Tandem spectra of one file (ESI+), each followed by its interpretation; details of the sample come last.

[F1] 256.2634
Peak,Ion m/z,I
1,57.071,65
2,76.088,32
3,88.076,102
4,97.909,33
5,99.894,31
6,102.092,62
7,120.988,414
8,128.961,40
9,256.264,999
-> C16H34NO+; most likely C16H33NO as [M+H]+. No structure assigned. Retention 0.6 min.

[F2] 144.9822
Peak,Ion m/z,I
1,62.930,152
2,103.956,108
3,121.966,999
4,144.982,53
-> Reads as inorganic or metal-containing ion. Retention 0.6 min.

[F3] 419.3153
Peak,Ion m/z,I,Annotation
1,57.071,468,C4H9+
2,71.086,999,C5H11+
3,72.090,25,
4,85.102,649,C6H13+
5,127.149,26,
6,149.023,918,C8H5O3+
7,150.027,46,
8,167.034,82,C8H7O4+
-> C26H43O4+; most likely C26H42O4 as [M+H]+. No structure assigned. Likely class: Benzene and substituted derivatives. Retention 0.7 min.
Structure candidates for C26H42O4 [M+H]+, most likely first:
  Diisononyl phthalate, CC(C)CCCCCCOC(=O)c1ccccc1C(=O)OCCCCCCC(C)C (30%)
  Bis(3,5,5-trimethylhexyl) phthalate, CC(CCOC(=O)c1ccccc1C(=O)OCCC(C)CC(C)(C)C)CC(C)(C)C (5%)
  bis(2,4-dimethylheptyl) benzene-1,2-dicarboxylate, CCCC(C)CC(C)COC(=O)c1ccccc1C(=O)OCC(C)CC(C)CCC (3%)
  something else (62%)

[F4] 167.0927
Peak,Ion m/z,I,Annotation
1,69.990,37,
2,78.990,35,
3,83.061,83,C4H7N2+ (loss of C3H4N2O)
4,100.900,36,
5,123.961,44,
6,124.087,999,C6H10N3+ (loss of HNCO)
7,125.072,79,C6H9N2O+ (loss of CH2N2)
8,125.083,477,C5H9N4+ (loss of C2H2O)
9,125.091,168,
10,167.092,46,C7H11N4O+ precursor
-> C7H11N4O+; most likely C7H10N4O as [M+H]+. No structure assigned. Retention 0.7 min.
Structure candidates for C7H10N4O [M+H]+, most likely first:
  N-(2-amino-6-methylpyrimidin-4-yl)acetamide, CC(=O)Nc1cc(C)nc(N)n1 (6%)
  CC(=O)Nc1nnc(C)c(C)n1 (in silico) (5%)
  something else (89%)

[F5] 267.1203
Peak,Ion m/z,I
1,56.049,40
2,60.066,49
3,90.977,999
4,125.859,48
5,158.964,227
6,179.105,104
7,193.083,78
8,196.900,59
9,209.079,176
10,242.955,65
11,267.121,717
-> Tentative composition C12H20NaO5+. The call may need more than this one scan. Much of the strong signal is not assigned to this ion. Retention 0.7 min.

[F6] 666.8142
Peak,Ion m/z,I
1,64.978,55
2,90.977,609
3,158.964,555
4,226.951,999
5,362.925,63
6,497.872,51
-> Reads as inorganic or metal-containing ion. Retention 0.7 min.

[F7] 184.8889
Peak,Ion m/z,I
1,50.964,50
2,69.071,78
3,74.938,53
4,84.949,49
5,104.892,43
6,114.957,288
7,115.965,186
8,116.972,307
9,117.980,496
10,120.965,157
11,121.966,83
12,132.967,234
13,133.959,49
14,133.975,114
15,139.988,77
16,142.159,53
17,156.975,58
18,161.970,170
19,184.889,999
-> Reads as inorganic or metal-containing ion. Retention 0.7 min.

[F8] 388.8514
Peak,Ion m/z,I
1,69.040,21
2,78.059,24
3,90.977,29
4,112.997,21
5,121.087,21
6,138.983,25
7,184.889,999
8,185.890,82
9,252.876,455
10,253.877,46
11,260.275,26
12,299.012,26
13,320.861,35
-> Reads as inorganic or metal-containing ion. Retention 0.7 min.

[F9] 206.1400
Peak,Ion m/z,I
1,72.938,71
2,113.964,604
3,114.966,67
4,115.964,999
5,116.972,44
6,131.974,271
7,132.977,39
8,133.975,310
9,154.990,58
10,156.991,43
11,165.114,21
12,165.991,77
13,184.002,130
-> Tentative composition C10H16N5+. The call may need more than this one scan. Much of the strong signal is not assigned to this ion. Retention 0.7 min.

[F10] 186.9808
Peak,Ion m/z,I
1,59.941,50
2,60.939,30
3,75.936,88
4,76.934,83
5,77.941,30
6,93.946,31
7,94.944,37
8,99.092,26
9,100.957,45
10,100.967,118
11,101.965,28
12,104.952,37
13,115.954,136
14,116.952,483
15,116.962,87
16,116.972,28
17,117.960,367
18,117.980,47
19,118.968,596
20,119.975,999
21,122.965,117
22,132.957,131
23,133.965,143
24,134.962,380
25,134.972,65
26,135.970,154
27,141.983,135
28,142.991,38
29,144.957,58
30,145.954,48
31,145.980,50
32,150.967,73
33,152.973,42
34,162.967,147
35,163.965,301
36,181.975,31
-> Reads as inorganic or metal-containing ion. Retention 0.7 min.

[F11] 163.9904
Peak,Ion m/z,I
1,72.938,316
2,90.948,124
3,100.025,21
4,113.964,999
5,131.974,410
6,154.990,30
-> Reads as inorganic or metal-containing ion. Retention 0.7 min.

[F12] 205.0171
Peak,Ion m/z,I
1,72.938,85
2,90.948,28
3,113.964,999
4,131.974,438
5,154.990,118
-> Reads as inorganic or metal-containing ion. Retention 0.7 min.

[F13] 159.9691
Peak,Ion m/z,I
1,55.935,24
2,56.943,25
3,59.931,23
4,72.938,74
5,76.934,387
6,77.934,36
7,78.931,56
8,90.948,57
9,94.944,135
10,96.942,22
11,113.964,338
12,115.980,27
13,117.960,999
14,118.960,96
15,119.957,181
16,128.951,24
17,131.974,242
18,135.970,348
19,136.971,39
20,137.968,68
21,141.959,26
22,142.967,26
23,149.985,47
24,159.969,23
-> Reads as inorganic or metal-containing ion. Retention 0.7 min.

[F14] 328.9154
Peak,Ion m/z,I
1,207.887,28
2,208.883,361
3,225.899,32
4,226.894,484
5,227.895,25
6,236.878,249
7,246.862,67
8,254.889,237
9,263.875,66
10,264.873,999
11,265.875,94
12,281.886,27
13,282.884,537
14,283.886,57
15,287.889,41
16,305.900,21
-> Reads as inorganic or metal-containing ion. Retention 0.7 min.

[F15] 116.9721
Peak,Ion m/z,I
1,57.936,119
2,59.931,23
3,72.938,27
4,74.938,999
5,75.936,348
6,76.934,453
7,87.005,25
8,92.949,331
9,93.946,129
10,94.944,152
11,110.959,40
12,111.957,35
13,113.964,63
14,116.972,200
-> Reads as inorganic or metal-containing ion. Retention 0.7 min.

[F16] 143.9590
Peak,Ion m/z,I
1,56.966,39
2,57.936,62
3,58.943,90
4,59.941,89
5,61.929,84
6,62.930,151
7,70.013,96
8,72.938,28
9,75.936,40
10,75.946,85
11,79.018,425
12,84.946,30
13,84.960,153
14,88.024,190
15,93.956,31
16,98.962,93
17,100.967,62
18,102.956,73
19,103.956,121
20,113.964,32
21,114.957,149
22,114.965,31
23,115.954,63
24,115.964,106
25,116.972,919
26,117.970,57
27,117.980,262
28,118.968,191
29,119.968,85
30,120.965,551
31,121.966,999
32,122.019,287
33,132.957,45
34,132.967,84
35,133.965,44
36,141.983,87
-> Reads as inorganic or metal-containing ion. Retention 0.7 min.

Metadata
Acquired on: Q Exactive
Method: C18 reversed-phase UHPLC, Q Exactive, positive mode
Run type: blank
Project: Lab Serum Samples - No Phree Kit 020520
Tags: mouse, serum
Repository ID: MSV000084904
